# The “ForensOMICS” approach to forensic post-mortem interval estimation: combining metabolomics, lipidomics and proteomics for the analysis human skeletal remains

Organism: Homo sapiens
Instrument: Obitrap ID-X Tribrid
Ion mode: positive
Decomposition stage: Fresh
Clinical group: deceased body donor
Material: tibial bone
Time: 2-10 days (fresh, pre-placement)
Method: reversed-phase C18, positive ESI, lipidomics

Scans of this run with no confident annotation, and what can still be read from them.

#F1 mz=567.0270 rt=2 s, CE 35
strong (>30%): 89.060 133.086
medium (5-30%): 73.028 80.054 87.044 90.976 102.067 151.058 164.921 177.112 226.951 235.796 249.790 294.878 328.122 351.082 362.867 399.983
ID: Low-mass fragments fit 89.060 C4H9O2+, 87.044 C4H7O2+, 73.028 C3H5O2+. Possible markers: 89.060 (polyethylene glycol unit). Formula: undetermined. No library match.

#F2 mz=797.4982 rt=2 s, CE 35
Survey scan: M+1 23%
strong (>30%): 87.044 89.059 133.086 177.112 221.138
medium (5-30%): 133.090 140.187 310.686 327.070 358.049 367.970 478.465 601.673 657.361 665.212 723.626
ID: Low-mass fragments fit 89.059 C4H9O2+, 87.044 C4H7O2+. Possible markers: 89.059 (polyethylene glycol unit). Formula: undetermined. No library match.

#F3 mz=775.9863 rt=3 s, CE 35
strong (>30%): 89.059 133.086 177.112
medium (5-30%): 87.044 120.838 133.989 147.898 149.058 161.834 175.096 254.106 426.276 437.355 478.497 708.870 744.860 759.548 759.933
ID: Low-mass fragments fit 89.059 C4H9O2+, 87.044 C4H7O2+. Possible markers: 89.059 (polyethylene glycol unit). Formula: undetermined. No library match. The spectrum may be mixed.

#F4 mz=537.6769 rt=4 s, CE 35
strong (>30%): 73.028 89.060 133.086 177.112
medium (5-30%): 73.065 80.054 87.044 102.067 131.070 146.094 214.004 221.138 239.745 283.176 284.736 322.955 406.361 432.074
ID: Low-mass fragments fit 131.070 C6H11O3+, 89.060 C4H9O2+, 87.044 C4H7O2+, 73.065 C4H9O+, 73.028 C3H5O2+. Possible markers: 89.060 (polyethylene glycol unit). Formula: undetermined. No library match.

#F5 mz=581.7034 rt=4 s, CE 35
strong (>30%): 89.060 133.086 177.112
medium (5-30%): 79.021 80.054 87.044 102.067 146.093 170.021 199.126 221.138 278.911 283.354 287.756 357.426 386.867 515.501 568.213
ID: Low-mass fragments fit 89.060 C4H9O2+, 87.044 C4H7O2+. Possible markers: 89.060 (polyethylene glycol unit). Formula: undetermined. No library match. The spectrum may be mixed.

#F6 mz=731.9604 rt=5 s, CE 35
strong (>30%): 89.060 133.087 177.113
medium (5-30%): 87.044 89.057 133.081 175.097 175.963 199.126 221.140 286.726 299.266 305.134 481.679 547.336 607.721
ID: Low-mass fragments fit 89.060 C4H9O2+, 87.044 C4H7O2+. Possible markers: 89.060 (polyethylene glycol unit). Formula: undetermined. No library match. The spectrum may be mixed.

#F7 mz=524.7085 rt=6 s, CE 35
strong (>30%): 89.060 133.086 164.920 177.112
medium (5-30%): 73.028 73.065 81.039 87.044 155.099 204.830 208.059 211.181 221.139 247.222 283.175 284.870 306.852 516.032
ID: Low-mass fragments fit 89.060 C4H9O2+, 87.044 C4H7O2+, 73.065 C4H9O+, 73.028 C3H5O2+. Possible markers: 89.060 (polyethylene glycol unit). Formula: undetermined. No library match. The spectrum may be mixed.

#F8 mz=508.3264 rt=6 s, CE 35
strong (>30%): 89.060 133.086 177.112
medium (5-30%): 73.028 [C3H5O2+] 87.044 [C4H7O2+] 91.863 102.067 104.082 117.083 155.099 221.138 239.149 [C10H23O6+] 246.281 280.221 491.430
ID: Ion formula probably C28H46NO7+. This scan alone may not settle the call.

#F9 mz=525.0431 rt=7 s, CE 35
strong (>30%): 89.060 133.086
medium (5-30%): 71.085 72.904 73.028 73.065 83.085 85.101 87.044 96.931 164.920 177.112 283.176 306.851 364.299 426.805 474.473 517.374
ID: Low-mass fragments fit 89.060 C4H9O2+, 87.044 C4H7O2+, 85.101 C6H13+, 83.085 C6H11+, 73.065 C4H9O+, 73.028 C3H5O2+, 71.085 C5H11+. Possible markers: 89.060 (polyethylene glycol unit). Formula: undetermined. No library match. The spectrum may be mixed.

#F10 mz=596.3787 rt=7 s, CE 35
strong (>30%): 89.060 133.086 177.112
medium (5-30%): 87.044 [C4H7O2+] 124.081 191.188 199.125 209.162 216.748 223.097 242.728 243.151 274.717 345.846 386.847 398.217 [C20H32NO7+]
ID: Ion formula probably C32H54NO9+. This spectrum alone may not be enough to confirm it. The spectrum may be mixed.

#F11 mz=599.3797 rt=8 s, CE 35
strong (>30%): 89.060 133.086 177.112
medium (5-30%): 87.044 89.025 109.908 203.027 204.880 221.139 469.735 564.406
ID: Low-mass fragments fit 89.060 C4H9O2+, 87.044 C4H7O2+. Possible markers: 89.060 (polyethylene glycol unit). Formula: undetermined. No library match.

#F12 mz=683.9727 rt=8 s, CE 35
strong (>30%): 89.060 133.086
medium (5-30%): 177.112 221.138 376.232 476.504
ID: Low-mass fragments fit 89.060 C4H9O2+. Possible markers: 89.060 (polyethylene glycol unit). Formula: undetermined. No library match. The spectrum may be mixed.

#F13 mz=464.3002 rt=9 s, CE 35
strong (>30%): 73.028 [C3H5O2+] 89.060 133.086
medium (5-30%): 71.085 [C5H11+] 86.022 87.044 [C4H7O2+] 116.002 117.015 131.070 [C6H11O3+] 160.101 174.107 177.112 221.138 265.164 [C12H25O6+] 309.263 334.195 423.423 447.405
ID: The ion is C26H42NO6+. This scan alone may not settle the call. The spectrum may be mixed.

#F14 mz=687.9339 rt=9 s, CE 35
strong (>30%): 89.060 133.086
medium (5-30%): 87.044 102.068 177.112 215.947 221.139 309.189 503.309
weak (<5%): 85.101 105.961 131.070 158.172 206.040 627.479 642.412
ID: Low-mass fragments fit 89.060 C4H9O2+, 87.044 C4H7O2+. Possible markers: 89.060 (polyethylene glycol unit). Formula: undetermined. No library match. The spectrum may be mixed.

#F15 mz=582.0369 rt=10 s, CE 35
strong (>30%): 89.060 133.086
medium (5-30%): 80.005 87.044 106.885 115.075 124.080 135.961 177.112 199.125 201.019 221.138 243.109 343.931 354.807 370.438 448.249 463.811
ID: Low-mass fragments fit 115.075 C6H11O2+, 89.060 C4H9O2+, 87.044 C4H7O2+. Possible markers: 89.060 (polyethylene glycol unit). Formula: undetermined. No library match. The spectrum may be mixed.
